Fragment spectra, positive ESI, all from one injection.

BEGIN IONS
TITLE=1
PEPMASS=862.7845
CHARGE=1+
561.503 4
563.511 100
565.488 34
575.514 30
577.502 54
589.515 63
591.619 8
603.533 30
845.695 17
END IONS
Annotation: Tentative composition C54H104NO6+. Eluted at 1678 s.

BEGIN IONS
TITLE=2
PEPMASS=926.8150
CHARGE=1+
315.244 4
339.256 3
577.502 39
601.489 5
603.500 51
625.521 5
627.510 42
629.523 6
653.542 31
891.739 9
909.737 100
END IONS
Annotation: Tentative composition C59H108NO6+. A better scan would help confirm this. Some main peaks are unassigned, so the spectrum may be mixed. Eluted at 1673 s.

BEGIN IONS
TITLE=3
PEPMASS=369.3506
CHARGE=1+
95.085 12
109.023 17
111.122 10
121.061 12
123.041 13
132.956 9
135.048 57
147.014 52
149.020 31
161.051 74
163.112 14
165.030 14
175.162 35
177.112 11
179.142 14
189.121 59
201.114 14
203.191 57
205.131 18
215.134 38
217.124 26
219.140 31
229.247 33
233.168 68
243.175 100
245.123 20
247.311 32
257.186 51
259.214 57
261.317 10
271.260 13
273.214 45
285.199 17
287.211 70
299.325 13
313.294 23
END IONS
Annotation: Composition C27H45+; not identified further. A better scan would help confirm this. Some main peaks are unassigned, so the spectrum may be mixed. Eluted at 1688 s.

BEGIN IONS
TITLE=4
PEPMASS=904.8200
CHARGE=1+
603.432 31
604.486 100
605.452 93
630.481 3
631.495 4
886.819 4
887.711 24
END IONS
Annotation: Tentative composition C57H108NO6+. The selected precursor is its M+2 isotope peak. Eluted at 1684 s.

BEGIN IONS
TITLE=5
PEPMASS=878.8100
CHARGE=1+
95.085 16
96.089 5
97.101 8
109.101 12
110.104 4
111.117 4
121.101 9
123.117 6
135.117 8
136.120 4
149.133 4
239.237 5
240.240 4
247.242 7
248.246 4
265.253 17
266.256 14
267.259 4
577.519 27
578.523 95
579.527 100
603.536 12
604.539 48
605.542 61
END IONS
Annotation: Tentative composition C55H106NO6+. The selected precursor is its M+2 isotope peak. Eluted at 1682 s.

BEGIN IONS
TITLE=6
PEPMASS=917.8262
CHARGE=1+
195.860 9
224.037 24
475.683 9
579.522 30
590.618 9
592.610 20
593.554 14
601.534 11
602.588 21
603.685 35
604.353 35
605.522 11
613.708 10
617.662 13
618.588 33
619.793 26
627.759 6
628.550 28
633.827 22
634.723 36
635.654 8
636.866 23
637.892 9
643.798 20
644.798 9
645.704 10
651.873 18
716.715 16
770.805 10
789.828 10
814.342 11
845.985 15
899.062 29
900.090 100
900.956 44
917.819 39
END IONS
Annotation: Tentative composition C57H109N2O6+. A better scan would help confirm this. Eluted at 1684 s.

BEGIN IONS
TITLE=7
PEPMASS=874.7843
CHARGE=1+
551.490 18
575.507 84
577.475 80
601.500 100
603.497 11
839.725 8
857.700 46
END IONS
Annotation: Tentative composition C55H104NO6+. Eluted at 1678 s.

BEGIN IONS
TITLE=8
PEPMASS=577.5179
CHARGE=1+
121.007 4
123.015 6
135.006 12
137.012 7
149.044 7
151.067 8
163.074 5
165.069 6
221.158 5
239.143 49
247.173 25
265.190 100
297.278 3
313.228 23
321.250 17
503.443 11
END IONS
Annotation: Composition C37H69O4+; not identified further. A better scan would help confirm this. Some main peaks are unassigned, so the spectrum may be mixed. Eluted at 1685 s.

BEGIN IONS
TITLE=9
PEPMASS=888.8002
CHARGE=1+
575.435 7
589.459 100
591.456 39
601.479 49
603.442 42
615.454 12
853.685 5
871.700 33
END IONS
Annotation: Composition C56H106NO6+; not identified further. A better scan would help confirm this. Some main peaks are unassigned, so the spectrum may be mixed. Eluted at 1672 s.

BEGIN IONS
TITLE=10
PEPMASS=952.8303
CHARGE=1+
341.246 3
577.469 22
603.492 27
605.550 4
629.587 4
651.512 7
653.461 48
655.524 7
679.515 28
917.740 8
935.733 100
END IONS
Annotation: Tentative composition C61H110NO6+. Some main peaks are unassigned, so the spectrum may be mixed. Eluted at 1674 s.

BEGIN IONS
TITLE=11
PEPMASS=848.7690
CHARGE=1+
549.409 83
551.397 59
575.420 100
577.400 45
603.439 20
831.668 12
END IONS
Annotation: Tentative composition C53H102NO6+. Some main peaks are unassigned, so the spectrum may be mixed. Eluted at 1674 s.

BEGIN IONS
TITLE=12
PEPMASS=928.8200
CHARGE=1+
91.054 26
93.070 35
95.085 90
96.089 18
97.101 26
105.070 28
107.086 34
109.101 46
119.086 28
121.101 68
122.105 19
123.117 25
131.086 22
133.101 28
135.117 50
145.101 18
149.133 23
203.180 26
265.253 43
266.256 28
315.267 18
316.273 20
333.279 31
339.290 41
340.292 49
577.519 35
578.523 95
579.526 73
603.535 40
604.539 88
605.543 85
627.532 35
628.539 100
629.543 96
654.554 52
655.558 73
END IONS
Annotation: Composition C59H108NO6+; not identified further. Class: Glycerolipids. The selected precursor is its M+2 isotope peak. Estimated probability 0.96. Eluted at 1674 s.

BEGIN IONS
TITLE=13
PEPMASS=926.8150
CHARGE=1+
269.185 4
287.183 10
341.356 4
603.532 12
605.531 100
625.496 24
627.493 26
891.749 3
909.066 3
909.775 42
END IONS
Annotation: Composition C59H108NO6+; not identified further. A better scan would help confirm this. Some main peaks are unassigned, so the spectrum may be mixed. Eluted at 1682 s.

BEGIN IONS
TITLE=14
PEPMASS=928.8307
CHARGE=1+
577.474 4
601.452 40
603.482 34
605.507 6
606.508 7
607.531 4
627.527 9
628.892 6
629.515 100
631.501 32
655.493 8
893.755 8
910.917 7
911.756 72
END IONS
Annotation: Likely formula C59H106O6 ([M+NH4]+, ion C59H110NO6+). Some main peaks are unassigned, so the spectrum may be mixed. Eluted at 1688 s.

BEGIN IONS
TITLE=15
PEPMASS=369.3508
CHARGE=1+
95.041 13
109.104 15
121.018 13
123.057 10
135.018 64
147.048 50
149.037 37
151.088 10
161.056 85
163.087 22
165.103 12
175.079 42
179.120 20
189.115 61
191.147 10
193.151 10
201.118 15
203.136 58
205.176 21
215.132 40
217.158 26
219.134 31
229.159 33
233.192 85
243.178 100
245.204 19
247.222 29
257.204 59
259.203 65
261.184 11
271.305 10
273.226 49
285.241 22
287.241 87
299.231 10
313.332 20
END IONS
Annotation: Composition C27H45+; not identified further. A better scan would help confirm this. Some main peaks are unassigned, so the spectrum may be mixed. Eluted at 1678 s.

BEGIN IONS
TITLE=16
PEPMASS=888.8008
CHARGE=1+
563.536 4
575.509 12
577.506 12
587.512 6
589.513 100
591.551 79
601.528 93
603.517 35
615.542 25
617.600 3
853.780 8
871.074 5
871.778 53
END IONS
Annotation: Composition C56H106NO6+; not identified further. Eluted at 1680 s.

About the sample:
Organism or sample type: Homo sapiens
Mass spectrometer: LTQ Velos ETD
Sample: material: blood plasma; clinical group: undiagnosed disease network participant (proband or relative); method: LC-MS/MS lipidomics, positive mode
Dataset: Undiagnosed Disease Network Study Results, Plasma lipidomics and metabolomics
